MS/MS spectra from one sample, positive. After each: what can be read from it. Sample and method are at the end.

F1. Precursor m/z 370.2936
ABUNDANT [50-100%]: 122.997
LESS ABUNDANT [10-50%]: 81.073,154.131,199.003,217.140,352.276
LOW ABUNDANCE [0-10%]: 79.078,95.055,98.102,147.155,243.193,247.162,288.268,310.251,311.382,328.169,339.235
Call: Best ion formula, uncertain: C21H40NO4+. Some main peaks are unassigned, so the spectrum may be mixed. Elutes at 6.9 min.

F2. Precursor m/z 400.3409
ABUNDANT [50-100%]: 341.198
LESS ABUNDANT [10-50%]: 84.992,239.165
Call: Composition C23H46NO4+; not identified further. A better scan would help confirm this. Some main peaks are unassigned, so the spectrum may be mixed. Elutes at 7.1 min.

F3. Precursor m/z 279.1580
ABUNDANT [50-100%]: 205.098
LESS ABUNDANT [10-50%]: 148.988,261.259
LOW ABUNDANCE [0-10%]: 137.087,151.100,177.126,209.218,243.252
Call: Composition C16H23O4+; not identified further. A better scan would help confirm this. Some main peaks are unassigned, so the spectrum may be mixed. Elutes at 7.3 min.

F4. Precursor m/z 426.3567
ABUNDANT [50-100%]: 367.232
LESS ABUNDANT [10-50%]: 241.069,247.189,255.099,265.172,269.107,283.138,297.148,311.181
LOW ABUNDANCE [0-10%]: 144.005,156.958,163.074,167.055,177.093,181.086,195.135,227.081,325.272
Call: Best ion formula, uncertain: C25H48NO4+. A better scan would help confirm this. Some main peaks are unassigned, so the spectrum may be mixed. Elutes at 7.3 min.

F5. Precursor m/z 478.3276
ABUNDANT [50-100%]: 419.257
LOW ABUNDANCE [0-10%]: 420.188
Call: Best ion formula, uncertain: C24H49NO6P+. Confidence 0.51. Elutes at 7.4 min.
Peaks:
- 419.257 C21H40O6P+ (loss of C3H9N)

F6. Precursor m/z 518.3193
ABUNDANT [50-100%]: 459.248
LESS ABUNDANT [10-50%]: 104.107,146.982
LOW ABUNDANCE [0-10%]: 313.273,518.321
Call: Probably LPC 16:0, C24H50NO7P, as [M+Na]+. Confidence 0.73. Elutes at 7.4 min.
Peaks:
- 104.107 C5H14NO+
- 146.982 C2H5NaO4P+
- 313.273 C19H37O3+
- 459.248 C21H41NaO7P+ (loss of C3H9N)
- 518.321 precursor

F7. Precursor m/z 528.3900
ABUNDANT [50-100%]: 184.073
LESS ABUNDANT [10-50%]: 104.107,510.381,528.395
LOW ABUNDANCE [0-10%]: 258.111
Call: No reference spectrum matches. Formula candidates: C28H55N3O4P+ (87% of fragment height). Mass differences fit H2O to 510.381. Low-mass fragments fit 104.107 C5H14NO+. Elutes at 7.6 min.

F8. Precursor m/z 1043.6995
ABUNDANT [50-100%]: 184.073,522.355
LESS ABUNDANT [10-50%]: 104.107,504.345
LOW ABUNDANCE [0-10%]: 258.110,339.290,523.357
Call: Composition C52H105N2O14P2+; not identified further. Confidence 0.99. Elutes at 7.7 min.
Peaks:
- 104.107 C5H14NO+
- 184.073 C5H15NO4P+

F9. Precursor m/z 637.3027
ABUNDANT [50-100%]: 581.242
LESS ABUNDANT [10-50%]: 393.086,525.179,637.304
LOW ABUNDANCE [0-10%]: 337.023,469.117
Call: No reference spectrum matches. Formula candidates: C29H49O15+ (92% of fragment height); C27H50NaO15+ (100% of fragment height). The first would be C29H48O15 as [M+H]+. Under C29H49O15+: fragments: 581.242 C25H41O15+, 525.179 C21H33O15+, 469.117 C17H25O15+, 393.086 C11H21O15+, 337.023 C7H13O15+. Mass differences fit C4H8 to 581.242. Elutes at 7.7 min.

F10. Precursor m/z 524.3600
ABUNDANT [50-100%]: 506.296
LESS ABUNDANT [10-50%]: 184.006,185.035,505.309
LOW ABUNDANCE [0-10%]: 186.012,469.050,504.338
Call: Composition C26H53NO7P+; not identified further. What was isolated is the M+2 isotope of that ion. Elutes at 7.7 min.

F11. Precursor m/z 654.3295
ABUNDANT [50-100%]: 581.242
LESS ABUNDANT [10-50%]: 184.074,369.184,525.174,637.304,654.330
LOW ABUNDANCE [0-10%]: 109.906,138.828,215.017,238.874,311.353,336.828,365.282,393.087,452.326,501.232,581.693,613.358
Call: Best ion formula, uncertain: C33H54NO8P2+. Confidence 0.58. Elutes at 7.7 min.
Structure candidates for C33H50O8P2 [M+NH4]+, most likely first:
- CC(C)(C)c1ccc(OP2(=O)OCC3(CO2)COP(=O)(Oc2ccc(C(C)(C)C)cc2C(C)(C)C)OC3)c(C(C)(C)C)c1: 33%
- other: 67%
Peaks:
- 184.074 C5H15NO4P+
- 581.242 C29H43O8P2+ (loss of C4H11N)
- 637.304 C33H51O8P2+ (loss of NH3)
- 654.330 precursor

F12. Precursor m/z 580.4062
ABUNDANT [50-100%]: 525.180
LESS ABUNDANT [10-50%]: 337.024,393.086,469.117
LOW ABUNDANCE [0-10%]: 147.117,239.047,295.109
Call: Best ion formula, uncertain: C28H59N3O7P+. A better scan would help confirm this. Some main peaks are unassigned, so the spectrum may be mixed. Elutes at 7.8 min.

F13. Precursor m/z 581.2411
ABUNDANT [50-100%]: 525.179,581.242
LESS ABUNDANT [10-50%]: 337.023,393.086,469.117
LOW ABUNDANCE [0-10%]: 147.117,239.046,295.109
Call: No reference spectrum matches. No confident formula. Mass differences fit C4H8 to 525.179. Low-mass fragments fit 147.117 C11H15+. Elutes at 7.9 min.

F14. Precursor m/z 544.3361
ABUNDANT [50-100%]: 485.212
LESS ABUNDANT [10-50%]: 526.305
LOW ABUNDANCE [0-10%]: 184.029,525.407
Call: Composition C26H52NNaO7P+; not identified further. A better scan would help confirm this. Some main peaks are unassigned, so the spectrum may be mixed. Elutes at 8.0 min.

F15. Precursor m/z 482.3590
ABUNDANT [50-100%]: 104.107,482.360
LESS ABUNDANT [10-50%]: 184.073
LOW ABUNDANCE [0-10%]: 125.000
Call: Probably LPC O-16:0, C24H52NO6P, as [M+H]+. Confidence 0.84. Elutes at 8.1 min.
Peaks:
- 104.107 C5H14NO+
- 125.000 C2H6O4P+
- 184.073 C5H15NO4P+
- 482.360 precursor

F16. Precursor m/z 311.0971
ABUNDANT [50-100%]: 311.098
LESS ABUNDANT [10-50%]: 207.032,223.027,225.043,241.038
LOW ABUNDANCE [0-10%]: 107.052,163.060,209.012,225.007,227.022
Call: Reads as siloxane background ion. Confidence 0.95. Elutes at 8.2 min.

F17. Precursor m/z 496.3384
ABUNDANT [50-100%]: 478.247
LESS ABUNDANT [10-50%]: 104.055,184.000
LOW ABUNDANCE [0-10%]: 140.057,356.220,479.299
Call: Composition C24H51NO7P+; not identified further. A better scan would help confirm this. Some main peaks are unassigned, so the spectrum may be mixed. Elutes at 8.3 min.

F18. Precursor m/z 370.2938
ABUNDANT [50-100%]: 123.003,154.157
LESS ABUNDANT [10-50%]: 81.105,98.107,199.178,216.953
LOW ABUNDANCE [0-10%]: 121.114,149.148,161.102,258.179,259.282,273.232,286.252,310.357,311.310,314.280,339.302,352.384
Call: Best ion formula, uncertain: C21H40NO4+. Some main peaks are unassigned, so the spectrum may be mixed. Elutes at 8.4 min.

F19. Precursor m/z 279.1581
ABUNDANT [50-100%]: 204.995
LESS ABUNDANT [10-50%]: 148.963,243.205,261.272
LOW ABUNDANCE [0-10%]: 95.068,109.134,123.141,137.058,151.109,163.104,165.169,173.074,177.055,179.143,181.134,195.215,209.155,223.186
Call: Best ion formula, uncertain: C16H23O4+. Some main peaks are unassigned, so the spectrum may be mixed. Elutes at 8.4 min.

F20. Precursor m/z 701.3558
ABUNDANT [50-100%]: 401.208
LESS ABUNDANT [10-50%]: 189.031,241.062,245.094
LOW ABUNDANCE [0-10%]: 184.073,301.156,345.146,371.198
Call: Best ion formula, uncertain: C35H59O10P2+. Confidence 0.75. Elutes at 8.4 min.
Peaks:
- 189.031 C7H10O4P+
- 241.062 C11H14O4P+
- 245.094 C11H18O4P+
- 401.208 C20H34O6P+

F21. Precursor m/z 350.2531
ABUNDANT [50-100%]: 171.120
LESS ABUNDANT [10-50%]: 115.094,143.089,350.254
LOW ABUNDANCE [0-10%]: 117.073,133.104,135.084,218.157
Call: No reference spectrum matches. Formula candidates: C18H40NOS2+ (83% of fragment height). Elutes at 8.5 min.

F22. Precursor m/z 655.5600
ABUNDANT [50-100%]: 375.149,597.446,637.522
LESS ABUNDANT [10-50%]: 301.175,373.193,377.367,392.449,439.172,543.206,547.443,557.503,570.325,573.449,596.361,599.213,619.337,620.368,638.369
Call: Best ion formula, uncertain: C38H75N2O6+. A better scan would help confirm this. Elutes at 8.8 min.

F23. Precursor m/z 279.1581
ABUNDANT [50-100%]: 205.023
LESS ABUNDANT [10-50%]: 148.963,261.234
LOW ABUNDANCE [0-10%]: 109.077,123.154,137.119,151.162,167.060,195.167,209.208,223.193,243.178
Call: Composition C16H23O4+; not identified further. A better scan would help confirm this. Some main peaks are unassigned, so the spectrum may be mixed. Elutes at 8.8 min.

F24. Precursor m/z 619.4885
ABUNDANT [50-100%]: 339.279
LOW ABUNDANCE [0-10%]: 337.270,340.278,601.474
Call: Best ion formula, uncertain: C36H68NaO6+. A better scan would help confirm this. Some main peaks are unassigned, so the spectrum may be mixed. Elutes at 8.8 min.

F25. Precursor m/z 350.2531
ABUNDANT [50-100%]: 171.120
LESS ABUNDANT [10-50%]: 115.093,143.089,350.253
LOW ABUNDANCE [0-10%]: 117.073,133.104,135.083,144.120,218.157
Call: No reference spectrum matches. Formula candidates: C18H40NOS2+ (81% of fragment height). Elutes at 8.9 min.

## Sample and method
Species: Homo sapiens
Acquired on: LTQ Velos ETD
Study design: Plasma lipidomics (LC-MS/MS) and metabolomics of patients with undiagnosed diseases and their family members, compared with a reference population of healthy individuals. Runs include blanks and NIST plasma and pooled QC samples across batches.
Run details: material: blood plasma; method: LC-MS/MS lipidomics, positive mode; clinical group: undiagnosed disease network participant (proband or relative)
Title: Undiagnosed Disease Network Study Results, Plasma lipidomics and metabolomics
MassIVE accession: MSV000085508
